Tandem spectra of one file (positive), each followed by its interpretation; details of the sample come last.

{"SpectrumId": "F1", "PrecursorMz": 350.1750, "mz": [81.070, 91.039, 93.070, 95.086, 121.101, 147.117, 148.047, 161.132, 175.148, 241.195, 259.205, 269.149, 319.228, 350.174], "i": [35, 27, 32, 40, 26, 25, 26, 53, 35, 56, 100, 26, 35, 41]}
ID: Small ions: 161.132 C12H17+, 147.117 C11H15+, 121.101 C9H13+, 95.086 C7H11+, 93.070 C7H9+, 91.039 C3H7O3+, 81.070 C6H9+. Retention 1283 s.

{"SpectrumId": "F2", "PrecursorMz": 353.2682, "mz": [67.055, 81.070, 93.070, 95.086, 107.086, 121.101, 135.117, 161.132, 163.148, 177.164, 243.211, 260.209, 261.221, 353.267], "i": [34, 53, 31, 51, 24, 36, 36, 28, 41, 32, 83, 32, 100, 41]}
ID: A weak lead: MG 18:3, C21H36O4, [M+H]+. (p = 0.56). Retention 1284 s.
Peak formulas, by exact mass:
- 67.055 C5H7+
- 81.070 C6H9+
- 93.070 C7H9+
- 95.086 C7H11+
- 107.086 C8H11+
- 121.101 C9H13+
- 135.117 C10H15+
- 161.132 C12H17+
- 163.148 C12H19+
- 177.164 C13H21+
- 243.211 C18H27+
- 261.221 C18H29O+
- 353.267 precursor

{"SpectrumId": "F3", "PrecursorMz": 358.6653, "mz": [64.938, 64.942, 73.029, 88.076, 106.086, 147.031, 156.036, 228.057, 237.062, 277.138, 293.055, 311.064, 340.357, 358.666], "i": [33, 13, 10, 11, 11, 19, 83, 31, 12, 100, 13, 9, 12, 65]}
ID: Small ions: 106.086 C4H12NO2+, 88.076 C4H10NO+, 73.029 C3H5O2+. Retention 1284 s.

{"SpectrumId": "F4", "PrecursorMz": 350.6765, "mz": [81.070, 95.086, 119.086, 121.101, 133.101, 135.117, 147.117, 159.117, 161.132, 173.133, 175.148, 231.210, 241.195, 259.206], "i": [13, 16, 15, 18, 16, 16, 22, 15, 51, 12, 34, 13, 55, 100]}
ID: Small ions: 147.117 C11H15+, 135.117 C10H15+, 133.101 C10H13+, 121.101 C9H13+, 119.086 C9H11+, 95.086 C7H11+, 81.070 C6H9+. Retention 1285 s.

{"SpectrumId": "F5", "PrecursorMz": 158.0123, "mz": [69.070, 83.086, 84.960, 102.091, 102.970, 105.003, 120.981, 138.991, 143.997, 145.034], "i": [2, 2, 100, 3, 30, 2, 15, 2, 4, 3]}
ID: Likely calcium adduct ion: CaC4H8NO3+. (p = 0.67). Retention 1287 s.

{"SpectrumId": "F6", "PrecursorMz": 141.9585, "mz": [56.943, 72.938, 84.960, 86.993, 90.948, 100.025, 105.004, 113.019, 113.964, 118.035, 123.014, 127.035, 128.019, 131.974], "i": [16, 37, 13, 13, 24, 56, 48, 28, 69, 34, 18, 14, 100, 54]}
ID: Likely iron adduct ion: FeC3H4NO2+. (p = 0.93). Retention 1287 s.

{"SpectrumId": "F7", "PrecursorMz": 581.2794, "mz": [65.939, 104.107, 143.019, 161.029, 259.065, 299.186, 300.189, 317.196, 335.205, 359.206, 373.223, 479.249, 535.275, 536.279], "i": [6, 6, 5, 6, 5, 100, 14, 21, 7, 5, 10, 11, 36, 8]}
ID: Precursor loses CH2O2 to 535.275. Small ions: 104.107 C5H14NO+. Retention 1287 s.

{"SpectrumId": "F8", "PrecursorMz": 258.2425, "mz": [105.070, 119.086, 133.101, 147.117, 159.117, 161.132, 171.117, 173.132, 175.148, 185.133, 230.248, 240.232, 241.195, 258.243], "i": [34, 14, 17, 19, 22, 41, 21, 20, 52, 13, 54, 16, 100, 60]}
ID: Best ion formula, uncertain: C15H32NO2+. Some main peaks are unassigned, so the spectrum may be mixed. Retention 1287 s.

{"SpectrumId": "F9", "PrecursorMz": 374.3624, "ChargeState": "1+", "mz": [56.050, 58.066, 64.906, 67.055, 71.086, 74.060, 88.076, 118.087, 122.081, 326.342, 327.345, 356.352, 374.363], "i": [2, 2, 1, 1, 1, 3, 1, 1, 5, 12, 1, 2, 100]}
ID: [M+H]+ of C22H47NO3; a weak lead is N,N-bis(2-hydroxyethyl)octadecan-1-amine oxide, CCCCCCCCCCCCCCCCCC[N+]([O-])(CCO)CCO or something close to it. Class: Organonitrogen compounds. (p = 0.59). Retention 1288 s.
Peak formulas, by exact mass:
- 56.050 C3H6N+
- 58.066 C3H8N+
- 67.055 C5H7+
- 71.086 C5H11+
- 74.060 C3H8NO+
- 88.076 C4H10NO+
- 118.087 C5H12NO2+
- 122.081 C4H12NO3+
- 326.342 C21H44NO+
- 356.352 C22H46NO2+
- 374.363 precursor
Structure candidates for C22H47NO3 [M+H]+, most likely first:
- 0.59 N,N-bis(2-hydroxyethyl)octadecan-1-amine oxide, CCCCCCCCCCCCCCCCCC[N+]([O-])(CCO)CCO
- 0.41 none of these

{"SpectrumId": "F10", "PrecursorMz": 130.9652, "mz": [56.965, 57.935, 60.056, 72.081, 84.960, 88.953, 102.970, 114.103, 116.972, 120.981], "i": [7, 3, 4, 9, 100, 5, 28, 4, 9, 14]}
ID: Likely inorganic or metal-containing ion. (p = 0.80). Retention 1289 s.

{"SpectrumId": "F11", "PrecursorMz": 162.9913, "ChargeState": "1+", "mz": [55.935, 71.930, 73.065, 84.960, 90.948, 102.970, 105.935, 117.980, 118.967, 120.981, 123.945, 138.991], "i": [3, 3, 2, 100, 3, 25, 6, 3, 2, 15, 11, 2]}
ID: Likely inorganic or metal-containing ion. (p = 0.80). Retention 1290 s.

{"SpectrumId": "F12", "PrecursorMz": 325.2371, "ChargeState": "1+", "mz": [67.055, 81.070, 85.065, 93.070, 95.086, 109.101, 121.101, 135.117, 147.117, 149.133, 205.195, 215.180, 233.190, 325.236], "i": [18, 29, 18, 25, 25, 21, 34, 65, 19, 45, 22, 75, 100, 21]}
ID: Probably MG 16:3, C19H32O4, as [M+H]+. (p = 0.86). Retention 1290 s.
Peak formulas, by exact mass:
- 67.055 C5H7+
- 81.070 C6H9+
- 85.065 C5H9O+
- 93.070 C7H9+
- 95.086 C7H11+
- 109.101 C8H13+
- 121.101 C9H13+
- 135.117 C10H15+
- 147.117 C11H15+
- 149.133 C11H17+
- 205.195 C15H25+
- 215.180 C16H23+
- 233.190 C16H25O+
- 325.236 precursor

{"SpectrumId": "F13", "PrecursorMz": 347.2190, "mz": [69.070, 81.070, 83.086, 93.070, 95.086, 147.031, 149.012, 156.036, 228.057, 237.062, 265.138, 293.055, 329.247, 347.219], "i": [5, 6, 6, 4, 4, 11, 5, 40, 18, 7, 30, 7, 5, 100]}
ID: Ion formula C19H32NaO4+; adduct and structure open. This ion alone may not settle the call. Retention 1291 s.

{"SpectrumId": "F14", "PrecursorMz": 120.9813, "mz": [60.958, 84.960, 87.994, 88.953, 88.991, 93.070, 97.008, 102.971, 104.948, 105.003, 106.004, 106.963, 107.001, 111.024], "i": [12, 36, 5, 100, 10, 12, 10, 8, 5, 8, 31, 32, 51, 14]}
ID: Precursor loses 2 H2O to 84.960. Retention 1292 s.

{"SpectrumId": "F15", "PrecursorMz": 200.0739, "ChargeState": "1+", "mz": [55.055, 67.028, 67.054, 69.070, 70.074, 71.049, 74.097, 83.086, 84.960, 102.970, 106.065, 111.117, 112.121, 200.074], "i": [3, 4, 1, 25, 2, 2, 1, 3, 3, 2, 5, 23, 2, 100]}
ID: Small ions: 106.065 C7H8N+, 83.086 C6H11+, 74.097 C4H12N+, 71.049 C4H7O+, 69.070 C5H9+, 67.054 C5H7+, 55.055 C4H7+. Retention 1292 s.

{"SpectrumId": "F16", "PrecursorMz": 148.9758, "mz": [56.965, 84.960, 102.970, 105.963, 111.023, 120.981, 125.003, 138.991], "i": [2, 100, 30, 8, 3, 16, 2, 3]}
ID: Precursor loses CO to 120.981, CH2O2 to 102.970, CH2O2 + H2O to 84.960. Retention 1293 s.

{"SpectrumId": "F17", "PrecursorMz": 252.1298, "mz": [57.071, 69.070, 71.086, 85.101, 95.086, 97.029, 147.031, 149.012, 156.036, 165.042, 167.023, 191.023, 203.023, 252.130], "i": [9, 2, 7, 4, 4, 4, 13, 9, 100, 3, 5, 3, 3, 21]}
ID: Unassigned. Retention 1294 s.

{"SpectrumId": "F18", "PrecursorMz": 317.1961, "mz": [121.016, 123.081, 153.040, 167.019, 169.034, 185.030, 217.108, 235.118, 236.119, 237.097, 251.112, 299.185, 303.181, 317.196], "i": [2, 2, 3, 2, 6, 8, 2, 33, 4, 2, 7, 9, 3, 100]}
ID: Precursor loses H2O to 299.185. Formula candidates: C16H29O6+, score 0.86. If right, neutral C16H28O6, [M+H]+. Assuming C16H29O6+: fragment formulas: 303.181 C15H27O6+, 299.185 C16H27O5+, 235.118 C10H19O6+, 217.108 C10H17O5+, 153.040 C4H9O6+, 123.081 C8H11O+. Retention 1297 s.

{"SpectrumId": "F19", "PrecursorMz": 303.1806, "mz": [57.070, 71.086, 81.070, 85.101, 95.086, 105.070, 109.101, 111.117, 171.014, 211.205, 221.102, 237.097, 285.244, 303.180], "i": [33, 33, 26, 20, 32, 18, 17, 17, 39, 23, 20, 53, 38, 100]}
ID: Small ions: 111.117 C8H15+, 109.101 C8H13+, 95.086 C7H11+, 85.101 C6H13+, 81.070 C6H9+, 71.086 C5H11+, 57.070 C4H9+. Retention 1297 s.

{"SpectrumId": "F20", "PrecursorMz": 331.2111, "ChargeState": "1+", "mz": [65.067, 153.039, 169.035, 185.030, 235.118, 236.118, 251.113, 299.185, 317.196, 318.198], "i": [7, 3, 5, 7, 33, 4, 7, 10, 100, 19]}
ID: Formula candidates: C17H31O6+, score 0.37. Retention 1298 s.

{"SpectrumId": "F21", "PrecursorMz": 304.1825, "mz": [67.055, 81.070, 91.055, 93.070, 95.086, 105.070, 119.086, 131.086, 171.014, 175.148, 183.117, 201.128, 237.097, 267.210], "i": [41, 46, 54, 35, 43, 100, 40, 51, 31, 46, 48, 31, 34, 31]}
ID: Small ions: 131.086 C10H11+, 119.086 C9H11+, 105.070 C8H9+, 95.086 C7H11+, 93.070 C7H9+, 91.055 C7H7+, 81.070 C6H9+, 67.055 C5H7+. Formula candidates: C19H27ClN+, score 0.46. Retention 1299 s.

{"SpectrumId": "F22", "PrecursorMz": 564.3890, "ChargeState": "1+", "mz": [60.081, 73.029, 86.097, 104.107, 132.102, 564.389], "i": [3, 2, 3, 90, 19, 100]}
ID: Formula candidates: C32H54NO7+, score 0.88. Assuming C32H54NO7+: fragment formulas: 132.102 C6H14NO2+, 104.107 C5H14NO+. Retention 1299 s.

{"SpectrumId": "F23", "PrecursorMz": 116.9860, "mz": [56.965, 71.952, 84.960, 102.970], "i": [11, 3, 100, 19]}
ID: Likely inorganic or metal-containing ion. (p = 0.80). Retention 1300 s.

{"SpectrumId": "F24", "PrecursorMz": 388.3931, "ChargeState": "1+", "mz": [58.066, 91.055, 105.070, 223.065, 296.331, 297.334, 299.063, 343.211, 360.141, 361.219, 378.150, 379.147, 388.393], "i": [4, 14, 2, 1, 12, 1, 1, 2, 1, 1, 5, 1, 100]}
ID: Likely N-Benzyldimethylstearyl ammonium, CCCCCCCCCCCCCCCCCC[N+](C)(C)Cc1ccccc1 or a close isomer (C27H50N, [M]+). Class: Benzene and substituted derivatives. (p = 0.85). Retention 1300 s.
Peak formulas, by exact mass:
- 58.066 C3H8N+
- 91.055 C7H7+
- 105.070 C8H9+
- 296.331 C20H42N+
- 388.393 precursor
Structure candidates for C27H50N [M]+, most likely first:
- 0.85 N-Benzyldimethylstearyl ammonium, CCCCCCCCCCCCCCCCCC[N+](C)(C)Cc1ccccc1
- 0.15 none of these

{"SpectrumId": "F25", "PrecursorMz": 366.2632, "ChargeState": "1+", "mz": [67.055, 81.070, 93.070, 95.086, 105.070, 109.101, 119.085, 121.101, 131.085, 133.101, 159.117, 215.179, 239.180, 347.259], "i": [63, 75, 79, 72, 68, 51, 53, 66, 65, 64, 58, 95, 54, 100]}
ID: Ion C21H36NO4+, likely [M+NH4]+ of C21H32O4; structure open. (p = 0.82). Retention 1300 s.
Peak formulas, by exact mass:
- 67.055 C5H7+
- 81.070 C6H9+
- 93.070 C7H9+
- 95.086 C7H11+
- 105.070 C8H9+
- 109.101 C8H13+
- 119.085 C9H11+
- 121.101 C9H13+
- 131.085 C10H11+
- 133.101 C10H13+
- 159.117 C12H15+
- 215.179 C16H23+
- 239.180 C18H23+

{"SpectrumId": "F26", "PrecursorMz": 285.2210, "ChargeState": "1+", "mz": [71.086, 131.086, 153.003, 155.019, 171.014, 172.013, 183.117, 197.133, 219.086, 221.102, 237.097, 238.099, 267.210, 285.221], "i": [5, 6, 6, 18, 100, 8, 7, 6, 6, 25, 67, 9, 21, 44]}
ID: Best ion formula, uncertain: C20H29O+. Some main peaks are unassigned, so the spectrum may be mixed. Retention 1301 s.

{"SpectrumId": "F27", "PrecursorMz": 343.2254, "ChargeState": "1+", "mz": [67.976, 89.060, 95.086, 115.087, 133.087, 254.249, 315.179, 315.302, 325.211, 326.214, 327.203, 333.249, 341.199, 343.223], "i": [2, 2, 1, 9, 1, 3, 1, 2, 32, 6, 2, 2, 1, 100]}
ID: Best ion formula, uncertain: C17H31N2O5+. Retention 1302 s.

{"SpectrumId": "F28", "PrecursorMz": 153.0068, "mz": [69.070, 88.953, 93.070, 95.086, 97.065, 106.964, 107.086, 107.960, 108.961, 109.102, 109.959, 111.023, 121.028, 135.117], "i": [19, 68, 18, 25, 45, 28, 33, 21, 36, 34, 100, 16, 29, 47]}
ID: Not annotated. Retention 1305 s.

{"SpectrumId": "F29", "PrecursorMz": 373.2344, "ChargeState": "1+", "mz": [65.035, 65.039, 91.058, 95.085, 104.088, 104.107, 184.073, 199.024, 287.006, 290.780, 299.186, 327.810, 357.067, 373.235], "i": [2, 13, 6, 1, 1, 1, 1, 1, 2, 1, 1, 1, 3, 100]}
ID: Best ion formula, uncertain: C21H34NaO4+. A better scan would help confirm this. (p = 0.69). Retention 1308 s.
Peak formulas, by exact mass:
- 65.039 C5H5+
- 95.085 C7H11+
- 184.073 C9H12O4+•
- 373.235 precursor

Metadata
Sample origin: Pavona decussata
MS platform: ThermoTM Q-ExactiveTM mass spectrometer
Preparation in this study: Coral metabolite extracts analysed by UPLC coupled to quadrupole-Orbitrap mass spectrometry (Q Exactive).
Sample metadata: material: coral
Data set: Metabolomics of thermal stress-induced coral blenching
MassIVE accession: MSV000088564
